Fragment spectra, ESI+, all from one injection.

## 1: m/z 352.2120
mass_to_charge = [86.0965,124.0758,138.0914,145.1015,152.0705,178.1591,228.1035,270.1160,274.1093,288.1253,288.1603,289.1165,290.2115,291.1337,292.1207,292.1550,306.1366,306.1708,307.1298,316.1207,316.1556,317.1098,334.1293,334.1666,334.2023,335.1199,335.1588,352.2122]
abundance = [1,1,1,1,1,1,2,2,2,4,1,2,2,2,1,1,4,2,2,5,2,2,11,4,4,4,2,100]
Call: Tentative composition C19H30NO5+. Another ion of the same compound would help confirm this. Elutes at 195 s.

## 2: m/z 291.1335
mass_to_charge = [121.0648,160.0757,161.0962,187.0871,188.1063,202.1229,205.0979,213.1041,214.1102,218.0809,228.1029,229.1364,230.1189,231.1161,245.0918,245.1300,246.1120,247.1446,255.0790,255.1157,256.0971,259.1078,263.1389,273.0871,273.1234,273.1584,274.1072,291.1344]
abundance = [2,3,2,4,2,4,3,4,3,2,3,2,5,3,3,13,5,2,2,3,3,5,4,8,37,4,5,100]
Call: Composition C15H19N2O4+; not identified further. This scan alone may not settle the call. Elutes at 196 s.
Fragment ions: 291.1344 precursor | 274.1072 C15H16NO4+ loss of NH3 | 273.1234 C15H17N2O3+ loss of H2O | 263.1389 C14H19N2O3+ loss of CO | 259.1078 C14H15N2O3+ loss of CH4O | 256.0971 C15H14NO3+ loss of H2O + NH3 | 247.1446 C14H19N2O2+ loss of CO2 | 246.1120 C14H16NO3+ loss of CH3NO | 245.0918 C13H13N2O3+ loss of C2H6O | 228.1029 C14H14NO2+ loss of CH5NO2 | 218.0809 C12H12NO3+ loss of C3H7NO | 205.0979 C11H13N2O2+ loss of C4H6O2 | 202.1229 C13H16NO+ loss of C2H3NO3 | 188.1063 C12H14NO+ loss of C3H5NO3 | 187.0871 C11H11N2O+ loss of C4H8O3 | 161.0962 C11H13O+ loss of C4H6N2O3 | 160.0757 C10H10NO+ loss of C5H9NO3 | 121.0648 C8H9O+ loss of C7H10N2O3

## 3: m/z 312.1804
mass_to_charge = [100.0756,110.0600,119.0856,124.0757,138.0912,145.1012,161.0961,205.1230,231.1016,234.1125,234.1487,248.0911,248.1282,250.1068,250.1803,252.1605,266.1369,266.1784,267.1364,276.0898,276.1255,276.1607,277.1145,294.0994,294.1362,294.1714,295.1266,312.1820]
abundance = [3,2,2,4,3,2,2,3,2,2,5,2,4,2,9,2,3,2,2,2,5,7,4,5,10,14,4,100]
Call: Tentative composition C16H26NO5+. Elutes at 197 s.

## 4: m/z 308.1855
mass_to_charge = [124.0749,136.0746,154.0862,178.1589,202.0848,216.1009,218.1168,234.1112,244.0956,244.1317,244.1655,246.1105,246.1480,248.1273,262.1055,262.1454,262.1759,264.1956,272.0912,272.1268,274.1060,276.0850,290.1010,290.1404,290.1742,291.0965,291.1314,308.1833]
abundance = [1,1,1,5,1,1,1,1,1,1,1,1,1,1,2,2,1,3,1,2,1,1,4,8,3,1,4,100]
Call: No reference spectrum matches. No formula scored well. Neutral losses: H2O to 290.1742, CO2 to 264.1956. Low-mass fragments fit 154.0862 C8H12NO2+. Elutes at 197 s.

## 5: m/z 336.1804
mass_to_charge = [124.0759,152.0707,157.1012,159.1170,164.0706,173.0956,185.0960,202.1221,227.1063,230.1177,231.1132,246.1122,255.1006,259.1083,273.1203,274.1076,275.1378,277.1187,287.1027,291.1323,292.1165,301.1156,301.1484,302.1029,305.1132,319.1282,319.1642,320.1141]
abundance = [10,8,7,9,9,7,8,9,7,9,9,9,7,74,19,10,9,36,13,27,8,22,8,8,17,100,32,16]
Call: Tentative composition C18H26NO5+. This scan alone may not settle the call. Some main peaks are unassigned, so the spectrum may be mixed. Elutes at 198 s.

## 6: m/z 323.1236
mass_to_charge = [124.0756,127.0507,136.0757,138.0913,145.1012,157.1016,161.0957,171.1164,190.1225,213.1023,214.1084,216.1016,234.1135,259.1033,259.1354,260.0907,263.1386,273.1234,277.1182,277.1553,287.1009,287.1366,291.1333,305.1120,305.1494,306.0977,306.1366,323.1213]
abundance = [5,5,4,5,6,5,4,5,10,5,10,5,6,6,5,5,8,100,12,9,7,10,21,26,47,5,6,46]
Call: Tentative composition C15H19N2O6+. Elutes at 200 s.

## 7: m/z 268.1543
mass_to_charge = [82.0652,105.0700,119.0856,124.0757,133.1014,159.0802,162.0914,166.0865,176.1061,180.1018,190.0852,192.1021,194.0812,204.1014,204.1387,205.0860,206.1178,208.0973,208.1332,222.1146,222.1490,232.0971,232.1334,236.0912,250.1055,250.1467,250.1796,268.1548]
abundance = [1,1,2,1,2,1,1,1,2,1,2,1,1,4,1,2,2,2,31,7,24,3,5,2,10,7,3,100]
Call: Ion C14H22NO4+, likely [M+H]+ of C14H21NO4; structure open. Elutes at 200 s.
Fragment ions: 268.1548 precursor | 232.1334 C14H18NO2+ loss of 2 H2O | 222.1490 C13H20NO2+ loss of CH2O2 | 208.1332 C12H18NO2+ loss of C2H4O2 | 208.0973 C11H14NO3+ loss of C3H8O | 206.1178 C12H16NO2+ loss of C2H6O2 | 205.0860 C12H13O3+ loss of C2H9NO | 204.1387 C13H18NO+ loss of CH2O2 + H2O | 204.1014 C12H14NO2+ loss of C2H8O2 | 194.0812 C10H12NO3+ loss of C4H10O | 180.1018 C10H14NO2+ loss of C4H8O2 | 176.1061 C11H14NO+ loss of C3H8O3 | 166.0865 C9H12NO2+ loss of C5H10O2 | 162.0914 C10H12NO+ loss of C4H10O3 | 159.0802 C11H11O+ loss of C3H11NO3 | 133.1014 C10H13+ loss of C4H9NO4 | 124.0757 C7H10NO+ loss of C7H12O3 | 119.0856 C9H11+ loss of C5H11NO4 | 105.0700 C8H9+ loss of C6H13NO4 | 82.0652 C5H8N+ loss of C9H14O4

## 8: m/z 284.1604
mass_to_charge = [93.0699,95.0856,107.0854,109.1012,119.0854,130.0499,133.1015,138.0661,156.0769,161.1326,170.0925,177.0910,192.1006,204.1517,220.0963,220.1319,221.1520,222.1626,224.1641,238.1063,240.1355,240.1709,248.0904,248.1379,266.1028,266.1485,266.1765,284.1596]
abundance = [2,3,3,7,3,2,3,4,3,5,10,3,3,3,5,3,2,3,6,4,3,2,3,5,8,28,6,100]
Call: Tentative composition C13H22N3O4+. Elutes at 200 s.

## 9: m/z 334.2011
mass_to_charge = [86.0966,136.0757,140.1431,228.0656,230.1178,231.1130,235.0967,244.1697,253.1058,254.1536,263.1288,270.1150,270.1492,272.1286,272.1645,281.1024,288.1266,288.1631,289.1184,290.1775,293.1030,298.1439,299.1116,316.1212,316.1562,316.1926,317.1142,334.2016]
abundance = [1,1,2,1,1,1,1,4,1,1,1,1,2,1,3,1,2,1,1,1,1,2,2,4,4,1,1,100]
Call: Tentative composition C19H28NO4+. This scan alone may not settle the call. Elutes at 201 s.

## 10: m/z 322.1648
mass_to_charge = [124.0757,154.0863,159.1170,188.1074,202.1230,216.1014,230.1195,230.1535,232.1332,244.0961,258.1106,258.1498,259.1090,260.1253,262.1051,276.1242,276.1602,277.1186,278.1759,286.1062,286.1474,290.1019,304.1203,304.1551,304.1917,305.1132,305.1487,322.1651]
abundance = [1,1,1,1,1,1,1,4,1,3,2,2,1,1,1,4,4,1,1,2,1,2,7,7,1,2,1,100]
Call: Ion C17H24NO5+, likely [M+H]+ of C17H23NO5; structure open. Elutes at 203 s.
Fragment ions: 322.1651 precursor | 304.1551 C17H22NO4+ loss of H2O | 278.1759 C16H24NO3+ loss of CO2 | 276.1602 C16H22NO3+ loss of CH2O2 | 276.1242 C15H18NO4+ loss of C2H6O | 258.1498 C16H20NO2+ loss of CH2O2 + H2O | 244.0961 C14H14NO3+ loss of C3H10O2 | 232.1332 C14H18NO2+ loss of C3H6O3 | 230.1535 C15H20NO+ loss of C2H4O4 | 216.1014 C13H14NO2+ loss of C4H10O3 | 202.1230 C13H16NO+ loss of C4H8O4 | 188.1074 C12H14NO+ loss of C5H10O4 | 159.1170 C12H15+ loss of C5H9NO5 | 154.0863 C8H12NO2+ loss of C9H12O3 | 124.0757 C7H10NO+ loss of C10H14O4

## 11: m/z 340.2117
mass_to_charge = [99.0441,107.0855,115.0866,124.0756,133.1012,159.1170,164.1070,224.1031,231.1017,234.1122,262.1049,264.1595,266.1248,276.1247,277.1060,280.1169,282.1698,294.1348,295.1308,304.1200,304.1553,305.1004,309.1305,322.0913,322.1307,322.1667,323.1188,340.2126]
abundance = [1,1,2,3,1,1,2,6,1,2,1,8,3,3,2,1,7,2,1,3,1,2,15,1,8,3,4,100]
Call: Tentative composition C18H30NO5+. Another ion of the same compound would help confirm this. Elutes at 207 s.

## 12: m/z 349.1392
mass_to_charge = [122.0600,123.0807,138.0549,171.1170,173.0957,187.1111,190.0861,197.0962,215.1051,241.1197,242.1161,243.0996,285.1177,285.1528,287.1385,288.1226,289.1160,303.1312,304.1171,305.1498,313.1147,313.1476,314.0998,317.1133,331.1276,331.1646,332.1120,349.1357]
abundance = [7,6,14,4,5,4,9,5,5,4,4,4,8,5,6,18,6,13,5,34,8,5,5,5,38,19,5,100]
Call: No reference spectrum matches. No formula scored well. Neutral losses: NH3 to 332.1120, H2O to 331.1276, CH4O to 317.1133, CO2 to 305.1498. Low-mass fragments fit 171.1170 C13H15+, 138.0549 C7H8NO2+, 123.0807 C8H11O+, 122.0600 C7H8NO+. Elutes at 208 s.

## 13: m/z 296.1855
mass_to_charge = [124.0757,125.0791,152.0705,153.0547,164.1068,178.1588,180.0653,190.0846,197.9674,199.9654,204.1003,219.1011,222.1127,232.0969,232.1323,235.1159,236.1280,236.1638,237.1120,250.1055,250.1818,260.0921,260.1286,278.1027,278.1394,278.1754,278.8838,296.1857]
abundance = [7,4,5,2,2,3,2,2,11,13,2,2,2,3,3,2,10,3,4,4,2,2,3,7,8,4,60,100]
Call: Composition C16H26NO4+; not identified further. Another ion of the same compound would help confirm this. Elutes at 208 s.

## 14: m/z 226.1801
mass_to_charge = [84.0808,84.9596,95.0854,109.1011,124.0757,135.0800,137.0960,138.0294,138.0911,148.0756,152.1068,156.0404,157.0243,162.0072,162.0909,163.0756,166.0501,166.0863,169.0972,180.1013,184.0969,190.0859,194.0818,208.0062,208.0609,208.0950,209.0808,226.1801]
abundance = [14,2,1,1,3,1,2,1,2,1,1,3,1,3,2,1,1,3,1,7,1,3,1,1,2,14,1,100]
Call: Tentative composition C13H24NO2+. This spectrum alone may not be enough to confirm it. Elutes at 208 s.

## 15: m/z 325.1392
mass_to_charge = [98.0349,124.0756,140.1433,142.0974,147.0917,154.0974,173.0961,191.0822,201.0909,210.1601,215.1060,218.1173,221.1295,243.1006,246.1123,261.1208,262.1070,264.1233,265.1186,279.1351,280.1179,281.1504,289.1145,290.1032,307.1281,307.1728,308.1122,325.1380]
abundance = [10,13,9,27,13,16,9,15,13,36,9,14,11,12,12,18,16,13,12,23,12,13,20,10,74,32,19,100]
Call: Composition C15H21N2O6+; not identified further. This scan alone may not settle the call. Elutes at 209 s.
Fragment ions: 325.1380 precursor | 308.1122 C15H18NO6+ loss of NH3 | 307.1281 C15H19N2O5+ loss of H2O | 290.1032 C15H16NO5+ loss of H2O + NH3 | 281.1504 C14H21N2O4+ loss of CO2 | 280.1179 C14H18NO5+ loss of CH3NO | 279.1351 C14H19N2O4+ loss of CH2O2 | 265.1186 C13H17N2O4+ loss of C2H4O2 | 264.1233 C14H18NO4+ loss of CH3NO2 | 262.1070 C14H16NO4+ loss of CH5NO2 | 246.1123 C14H16NO3+ loss of CH5NO3 | 218.1173 C13H16NO2+ loss of C2H5NO4 | 215.1060 C14H15O2+ loss of CH6N2O4 | 201.0909 C13H13O2+ loss of C2H8N2O4 | 191.0822 C10H11N2O2+ loss of C5H10O4 | 173.0961 C12H13O+ loss of C3H8N2O5 | 147.0917 C9H11N2+ loss of C6H10O6 | 140.1433 C9H18N+ loss of C6H3NO6 | 124.0756 C7H10NO+

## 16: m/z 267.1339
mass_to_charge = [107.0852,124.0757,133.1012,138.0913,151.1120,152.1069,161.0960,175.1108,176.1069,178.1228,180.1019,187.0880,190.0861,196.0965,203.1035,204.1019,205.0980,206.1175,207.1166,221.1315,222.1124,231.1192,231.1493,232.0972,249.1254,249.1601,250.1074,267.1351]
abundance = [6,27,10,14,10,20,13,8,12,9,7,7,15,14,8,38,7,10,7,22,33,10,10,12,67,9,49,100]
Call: Composition C13H19N2O4+; not identified further. Elutes at 210 s.
Fragment ions: 267.1351 precursor | 250.1074 C13H16NO4+ loss of NH3 | 232.0972 C13H14NO3+ loss of H2O + NH3 | 222.1124 C12H16NO3+ loss of CH3NO | 206.1175 C12H16NO2+ loss of CH3NO2 | 205.0980 C11H13N2O2+ loss of C2H6O2 | 204.1019 C12H14NO2+ loss of CH5NO2 | 203.1035 C8H15N2O4+ loss of C5H4 | 196.0965 C10H14NO3+ loss of C3H5NO | 190.0861 C11H12NO2+ loss of C2H7NO2 | 180.1019 C10H14NO2+ loss of C3H5NO2 | 178.1228 C11H16NO+ loss of C2H3NO3 | 176.1069 C11H14NO+ loss of C2H5NO3 | 175.1108 C12H15O+ loss of CH4N2O3 | 161.0960 C11H13O+ loss of C2H6N2O3 | 152.1069 C9H14NO+ loss of C4H5NO3 | 151.1120 C10H15O+ loss of C3H4N2O3 | 138.0913 C8H12NO+ loss of C5H7NO3 | 133.1012 C10H13+ loss of C3H6N2O4 | 124.0757 C7H10NO+ loss of C6H9NO3 | 107.0852 C8H11+ loss of C5H8N2O4

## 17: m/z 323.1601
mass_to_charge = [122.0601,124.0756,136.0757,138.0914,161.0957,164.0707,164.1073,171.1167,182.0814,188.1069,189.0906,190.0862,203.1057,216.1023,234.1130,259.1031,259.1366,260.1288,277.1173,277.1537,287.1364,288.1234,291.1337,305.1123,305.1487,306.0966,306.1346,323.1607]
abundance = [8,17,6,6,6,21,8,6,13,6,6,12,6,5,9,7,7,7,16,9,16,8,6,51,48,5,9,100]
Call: Ion C16H23N2O5+, likely [M+H]+ of C16H22N2O5; structure open. Elutes at 211 s.
Fragment ions: 323.1607 precursor | 306.1346 C16H20NO5+ loss of NH3 | 305.1487 C16H21N2O4+ loss of H2O | 291.1337 C15H19N2O4+ loss of CH4O | 288.1234 C16H18NO4+ loss of H2O + NH3 | 277.1537 C15H21N2O3+ loss of CH2O2 | 277.1173 C14H17N2O4+ loss of C2H6O | 260.1288 C15H18NO3+ loss of CH5NO2 | 234.1130 C13H16NO3+ loss of C3H7NO2 | 216.1023 C13H14NO2+ loss of C3H9NO3 | 203.1057 C13H15O2+ loss of C3H8N2O3 | 190.0862 C11H12NO2+ loss of C5H11NO3 | 189.0906 C12H13O2+ loss of C4H10N2O3 | 188.1069 C12H14NO+ loss of C4H9NO4 | 182.0814 C9H12NO3+ loss of C7H11NO2 | 171.1167 C13H15+ loss of C3H8N2O5 | 164.1073 C10H14NO+ loss of C6H9NO4 | 164.0707 C9H10NO2+ loss of C7H13NO3 | 161.0957 C11H13O+ loss of C5H10N2O4 | 138.0914 C8H12NO+ loss of C8H11NO4 | 136.0757 C8H10NO+ loss of C8H13NO4 | 124.0756 C7H10NO+ loss of C9H13NO4 | 122.0601 C7H8NO+
Candidates for C16H22N2O5 [M+H]+, with the chance of each: CC1CCC2C3(CCN=N3)C(=O)OC3OC4(C)CCC1C32OO4, p=0.12 | not listed, p=0.88

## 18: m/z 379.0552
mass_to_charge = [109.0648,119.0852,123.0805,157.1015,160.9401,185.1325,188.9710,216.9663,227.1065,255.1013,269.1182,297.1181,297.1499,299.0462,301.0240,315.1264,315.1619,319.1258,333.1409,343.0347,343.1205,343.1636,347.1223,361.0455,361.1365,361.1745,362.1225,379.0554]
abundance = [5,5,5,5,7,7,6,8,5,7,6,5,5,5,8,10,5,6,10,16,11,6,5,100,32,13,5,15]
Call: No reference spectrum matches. No formula scored well. Neutral losses: H2O to 361.0455, 2 H2O to 343.0347. Low-mass fragments fit 123.0805 C8H11O+, 109.0648 C7H9O+. Elutes at 212 s.

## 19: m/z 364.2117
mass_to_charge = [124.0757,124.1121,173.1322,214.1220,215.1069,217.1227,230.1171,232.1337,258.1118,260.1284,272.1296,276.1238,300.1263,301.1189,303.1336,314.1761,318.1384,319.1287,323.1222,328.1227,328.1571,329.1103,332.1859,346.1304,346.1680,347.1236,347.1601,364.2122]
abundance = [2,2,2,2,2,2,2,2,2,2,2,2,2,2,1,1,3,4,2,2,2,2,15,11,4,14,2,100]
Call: Tentative composition C20H30NO5+. Elutes at 212 s.

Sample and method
Source given for the study: environmental samples
MS platform: Q Exactive
Study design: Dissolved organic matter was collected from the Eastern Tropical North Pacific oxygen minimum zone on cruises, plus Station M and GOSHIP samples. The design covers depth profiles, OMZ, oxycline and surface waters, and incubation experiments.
Sample: method: C18 reverse phase, Q Exactive, positive ESI; extract: solid phase extraction (PPL), methanol; material: dissolved organic matter from seawater (PPL extract); setting: oxycline
Title: Lab ETNP 2017 and 2018
Keywords: DOM, marine metabolomes
